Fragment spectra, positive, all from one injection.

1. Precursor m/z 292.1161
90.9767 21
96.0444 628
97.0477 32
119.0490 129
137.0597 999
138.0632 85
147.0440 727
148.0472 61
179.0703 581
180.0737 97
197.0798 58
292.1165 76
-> Tentative composition C15H18NO5+. Estimated probability 0.57. RT 0.6 min.
Peaks: 292.1165: C15H18NO5+ precursor; 197.0798: C10H13O4+ (C5H5NO lost); 179.0703: C10H11O3+ (C5H7NO2 lost); 147.0440: C9H7O2+ (C6H11NO3 lost); 137.0597: C8H9O2+ (C7H9NO3 lost); 119.0490: C8H7O+ (C7H11NO4 lost); 96.0444: C5H6NO+ (C10H12O4 lost)

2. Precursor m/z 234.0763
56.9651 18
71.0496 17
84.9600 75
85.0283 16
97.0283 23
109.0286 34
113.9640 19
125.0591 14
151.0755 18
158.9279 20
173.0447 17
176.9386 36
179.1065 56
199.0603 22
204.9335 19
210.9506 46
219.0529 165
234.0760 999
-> Tentative composition C12H12NO4+. RT 0.6 min.

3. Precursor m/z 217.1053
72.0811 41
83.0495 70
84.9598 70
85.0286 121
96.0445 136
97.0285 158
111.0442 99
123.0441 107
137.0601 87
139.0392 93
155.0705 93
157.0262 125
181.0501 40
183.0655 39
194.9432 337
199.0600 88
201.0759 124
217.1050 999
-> Low-mass fragments fit 85.0286 C4H5O2+, 72.0811 C4H10N+. No confident formula. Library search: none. RT 0.6 min.

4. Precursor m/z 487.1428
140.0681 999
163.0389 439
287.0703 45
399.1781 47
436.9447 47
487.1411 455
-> Tentative composition C19H28NaO13+. This ion alone may not settle the call. Much of the strong signal is not assigned to this ion. RT 0.6 min.

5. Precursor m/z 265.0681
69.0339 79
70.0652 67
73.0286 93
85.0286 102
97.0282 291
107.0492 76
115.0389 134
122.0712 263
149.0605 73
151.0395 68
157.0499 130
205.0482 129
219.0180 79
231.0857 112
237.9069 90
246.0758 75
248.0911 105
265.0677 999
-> Mass differences fit C2H4O2 to 205.0482. Low-mass fragments fit 115.0389 C5H7O3+, 85.0286 C4H5O2+, 73.0286 C3H5O2+, 70.0652 C4H8N+, 69.0339 C4H5O+. Commonly read as 70.0652 (proline immonium), though other structures fit. No confident formula. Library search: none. RT 0.6 min.

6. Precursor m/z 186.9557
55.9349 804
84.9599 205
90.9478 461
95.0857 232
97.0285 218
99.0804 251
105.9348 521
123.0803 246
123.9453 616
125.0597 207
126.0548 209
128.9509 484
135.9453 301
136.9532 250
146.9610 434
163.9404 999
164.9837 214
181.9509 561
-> Reads as inorganic or metal-containing ion. Estimated probability 0.80. RT 0.6 min.

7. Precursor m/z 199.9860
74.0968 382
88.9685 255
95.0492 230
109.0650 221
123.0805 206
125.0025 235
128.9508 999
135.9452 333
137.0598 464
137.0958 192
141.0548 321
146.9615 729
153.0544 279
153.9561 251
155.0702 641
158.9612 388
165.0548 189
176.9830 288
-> Reads as inorganic or metal-containing ion. This scan alone may not settle the call. Estimated probability 0.78. RT 0.6 min.

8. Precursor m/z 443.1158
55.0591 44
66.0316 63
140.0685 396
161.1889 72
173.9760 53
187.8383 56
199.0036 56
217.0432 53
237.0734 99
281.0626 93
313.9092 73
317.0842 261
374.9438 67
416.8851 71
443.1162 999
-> Ion formula C17H24NaO12+; adduct and structure open. This scan alone may not settle the call. RT 0.6 min.

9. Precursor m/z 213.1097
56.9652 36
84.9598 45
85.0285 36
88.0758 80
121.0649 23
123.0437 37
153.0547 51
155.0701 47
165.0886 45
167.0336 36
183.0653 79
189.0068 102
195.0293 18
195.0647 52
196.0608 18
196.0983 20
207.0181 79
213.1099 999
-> Low-mass fragments fit 88.0758 C4H10NO+. No confident formula. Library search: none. RT 0.6 min.

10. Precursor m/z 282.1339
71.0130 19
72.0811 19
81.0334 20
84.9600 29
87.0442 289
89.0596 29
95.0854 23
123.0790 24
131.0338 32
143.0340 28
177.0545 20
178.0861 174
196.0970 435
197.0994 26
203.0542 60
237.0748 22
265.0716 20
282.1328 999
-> C14H20NO5+; most likely C14H19NO5 as [M+H]+. No structure assigned. Estimated probability 0.72. RT 0.6 min.
Peaks: 282.1328: C14H20NO5+ precursor; 237.0748: C12H13O5+ (C2H7N lost); 196.0970: C10H14NO3+ (C4H6O2 lost); 178.0861: C10H12NO2+ (C4H8O3 lost); 177.0545: C10H9O3+ (C4H11NO2 lost); 143.0340: C6H7O4+ (C8H13NO lost); 131.0338: C5H7O4+ (C9H13NO lost); 95.0854: C7H11+ (C7H9NO5 lost); 89.0596: C4H9O2+ (C10H11NO3 lost); 87.0442: C4H7O2+ (C10H13NO3 lost); 81.0334: C5H5O+; 72.0811: C4H10N+; 71.0130: C3H3O2+
Chance of each structure for C14H19NO5 [M+H]+: Sanfetrinem, COC1CCCC2C1=C(C(=O)O)N1C(=O)C(C(C)O)C21, p=52%; COC1CCC2C(=C(C(=O)O)N3C(=O)C(C(C)O)C23)C1, p=8%; other, p=40%

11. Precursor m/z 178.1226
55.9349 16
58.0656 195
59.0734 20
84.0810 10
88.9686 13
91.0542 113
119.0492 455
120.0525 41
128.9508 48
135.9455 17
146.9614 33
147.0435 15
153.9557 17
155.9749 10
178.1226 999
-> [M]+ of C11H16NO, probably trimethyl(phenacyl)azanium, C[N+](C)(C)CC(=O)c1ccccc1. Estimated probability 0.75. RT 0.6 min.
Peaks: 178.1226: C11H16NO+ precursor; 119.0492: C8H7O+ from *CC(=O)c1ccccc1; 91.0542: C7H7+ (C4H9NO lost); 58.0656: C3H8N+ dimethyliminium
Chance of each structure for C11H16NO [M]+: trimethyl(phenacyl)azanium, C[N+](C)(C)CC(=O)c1ccccc1, p=75%; other, p=25%

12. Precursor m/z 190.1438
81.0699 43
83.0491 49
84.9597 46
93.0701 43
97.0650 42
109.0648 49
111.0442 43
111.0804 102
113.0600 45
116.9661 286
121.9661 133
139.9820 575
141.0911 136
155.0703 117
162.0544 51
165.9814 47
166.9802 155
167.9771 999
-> Tentative composition C9H20NO3+. Much of the strong signal is not assigned to this ion. RT 0.6 min.

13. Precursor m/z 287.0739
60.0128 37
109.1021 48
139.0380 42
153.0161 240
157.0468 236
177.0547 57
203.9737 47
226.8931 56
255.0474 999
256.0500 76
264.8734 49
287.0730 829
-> Tentative composition C10H16NaO8+. Estimated probability 0.54. RT 0.6 min.
Peaks: 287.0730: C10H16NaO8+ precursor; 255.0474: C9H12NaO7+ (CH4O lost); 157.0468: C5H10NaO4+ (C5H6O4 lost); 153.0161: C5H6NaO4+ (C5H10O4 lost); 139.0380: C7H7O3+ (C3H9NaO5 lost)

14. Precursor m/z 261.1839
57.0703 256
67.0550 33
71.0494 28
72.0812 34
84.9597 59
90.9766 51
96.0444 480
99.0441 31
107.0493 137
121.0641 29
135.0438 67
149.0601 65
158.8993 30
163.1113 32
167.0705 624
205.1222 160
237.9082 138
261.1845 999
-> Ion formula C17H25O2+; adduct and structure open. This scan alone may not settle the call. RT 0.6 min.

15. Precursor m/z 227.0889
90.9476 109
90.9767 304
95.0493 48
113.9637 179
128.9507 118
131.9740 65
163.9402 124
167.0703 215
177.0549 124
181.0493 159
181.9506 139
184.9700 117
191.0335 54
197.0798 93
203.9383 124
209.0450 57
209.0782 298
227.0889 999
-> Mass differences fit H2O to 209.0782, CH2O to 197.0798. No confident formula. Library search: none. RT 0.6 min.

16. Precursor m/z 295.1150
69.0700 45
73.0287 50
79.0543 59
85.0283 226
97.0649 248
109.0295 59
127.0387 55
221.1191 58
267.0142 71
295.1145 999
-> Tentative composition C13H20NaO6+. This ion alone may not settle the call. Estimated probability 0.71. RT 0.7 min.
Peaks: 295.1145: C13H20NaO6+ precursor; 127.0387: C6H7O3+ (C7H13NaO3 lost); 109.0295: C6H5O2+ (C7H15NaO4 lost); 97.0649: C6H9O+ (C7H11NaO5 lost); 85.0283: C4H5O2+; 79.0543: C6H7+; 73.0287: C3H5O2+; 69.0700: C5H9+

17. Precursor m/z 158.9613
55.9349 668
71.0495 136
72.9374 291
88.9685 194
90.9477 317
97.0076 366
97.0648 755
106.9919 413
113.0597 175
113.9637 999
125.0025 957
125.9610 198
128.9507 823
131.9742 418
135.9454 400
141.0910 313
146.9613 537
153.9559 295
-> Reads as inorganic or metal-containing ion. Estimated probability 0.80. RT 0.7 min.

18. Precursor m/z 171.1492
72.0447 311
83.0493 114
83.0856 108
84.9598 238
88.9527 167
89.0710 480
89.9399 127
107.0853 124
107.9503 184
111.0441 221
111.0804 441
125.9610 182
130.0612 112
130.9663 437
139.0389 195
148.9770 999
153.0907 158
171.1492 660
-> Tentative composition C9H19N2O+. Much of the strong signal is not assigned to this ion. RT 0.7 min.

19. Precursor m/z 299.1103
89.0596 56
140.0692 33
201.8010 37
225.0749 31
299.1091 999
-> Tentative composition C12H20NaO7+. Estimated probability 0.54. RT 0.7 min.
Peaks: 299.1091: C12H20NaO7+ precursor; 89.0596: C4H9O2+
Chance of each structure for C12H20O7 [M+Na]+: Triethyl citrate, CCOC(=O)CC(O)(CC(=O)OCC)C(=O)OCC, p=41%; other, p=59%

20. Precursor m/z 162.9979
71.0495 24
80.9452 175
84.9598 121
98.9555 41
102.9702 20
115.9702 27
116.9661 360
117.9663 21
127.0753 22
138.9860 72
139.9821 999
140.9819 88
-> Reads as inorganic or metal-containing ion. Estimated probability 0.80. RT 0.7 min.

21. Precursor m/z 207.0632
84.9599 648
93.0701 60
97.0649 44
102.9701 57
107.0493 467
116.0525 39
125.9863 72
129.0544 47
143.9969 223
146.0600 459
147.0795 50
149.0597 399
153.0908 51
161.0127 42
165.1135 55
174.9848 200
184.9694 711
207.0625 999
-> Low-mass fragments fit 93.0701 C7H9+. No confident formula. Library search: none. RT 0.7 min.

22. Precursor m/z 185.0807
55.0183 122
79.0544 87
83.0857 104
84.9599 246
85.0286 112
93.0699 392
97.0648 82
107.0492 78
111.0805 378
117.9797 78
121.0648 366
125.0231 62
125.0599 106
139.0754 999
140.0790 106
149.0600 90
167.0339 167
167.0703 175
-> C9H13O4+; most likely C9H12O4 as [M+H]+. No structure assigned. Estimated probability 0.86. RT 0.8 min.
Peaks: 167.0703: C9H11O3+ (H2O lost); 149.0600: C9H9O2+ (2 H2O lost); 139.0754: C8H11O2+ (CH2O2 lost); 125.0599: C7H9O2+ (C2H4O2 lost); 125.0231: C6H5O3+ (C3H8O lost); 121.0648: C8H9O+ (CH2O2 + H2O lost); 111.0805: C7H11O+ (C2H2O3 lost); 107.0492: C7H7O+ (C2H6O3 lost); 97.0648: C6H9O+ (C3H4O3 lost); 93.0699: C7H9+ (C2H4O4 lost); 85.0286: C4H5O2+ (C5H8O2 lost); 83.0857: C6H11+ (C3H2O4 lost); 79.0544: C6H7+ (C3H6O4 lost); 55.0183: C3H3O+ (C6H10O3 lost)

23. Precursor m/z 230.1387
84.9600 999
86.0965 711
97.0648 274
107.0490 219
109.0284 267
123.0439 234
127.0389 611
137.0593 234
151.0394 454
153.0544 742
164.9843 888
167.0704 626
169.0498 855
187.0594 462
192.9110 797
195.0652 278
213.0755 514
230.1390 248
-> Tentative composition C11H20NO4+. Estimated probability 0.59. RT 0.8 min.
Peaks: 230.1390: C11H20NO4+ precursor; 167.0704: C9H11O3+ (C2H9NO lost); 153.0544: C8H9O3+ (C3H11NO lost); 137.0593: C8H9O2+ (C3H11NO2 lost); 127.0389: C6H7O3+ (C5H13NO lost); 123.0439: C7H7O2+ (C4H13NO2 lost); 109.0284: C6H5O2+ (C5H15NO2 lost); 107.0490: C7H7O+ (C4H13NO3 lost); 97.0648: C6H9O+ (C5H11NO3 lost)

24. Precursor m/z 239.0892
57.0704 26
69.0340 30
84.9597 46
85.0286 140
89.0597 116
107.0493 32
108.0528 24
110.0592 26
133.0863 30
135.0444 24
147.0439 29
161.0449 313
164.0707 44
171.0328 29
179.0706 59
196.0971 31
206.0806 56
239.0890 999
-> Tentative composition C10H16NaO5+. This scan alone may not settle the call. Estimated probability 0.76. RT 0.8 min.
Peaks: 239.0890: C10H16NaO5+ precursor; 179.0706: C10H11O3+ (H5NaO2 lost); 161.0449: C6H9O5+ (C4H7Na lost); 147.0439: C9H7O2+ (CH9NaO3 lost); 135.0444: C8H7O2+ (C2H9NaO3 lost); 133.0863: C6H13O3+ (C4H3NaO2 lost); 107.0493: C7H7O+ (C3H9NaO4 lost); 89.0597: C4H9O2+ (C6H7NaO3 lost); 85.0286: C4H5O2+ (C6H11NaO3 lost); 69.0340: C4H5O+ (C6H11NaO4 lost); 57.0704: C4H9+ (C6H7NaO5 lost)

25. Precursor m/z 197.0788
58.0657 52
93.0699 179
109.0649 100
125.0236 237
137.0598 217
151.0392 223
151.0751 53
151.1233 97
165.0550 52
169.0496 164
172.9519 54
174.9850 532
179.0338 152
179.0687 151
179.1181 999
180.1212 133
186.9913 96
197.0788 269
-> Tentative composition C8H14NaO4+. This spectrum alone may not be enough to confirm it. RT 0.8 min.

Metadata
Source: Mus musculus
Instrument: Q Exactive
Study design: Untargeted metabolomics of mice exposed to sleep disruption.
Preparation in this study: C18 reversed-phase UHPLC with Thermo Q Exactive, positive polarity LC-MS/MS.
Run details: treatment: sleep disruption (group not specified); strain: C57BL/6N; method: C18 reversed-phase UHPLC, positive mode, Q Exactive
Data set: ONR MouseStudy
MassIVE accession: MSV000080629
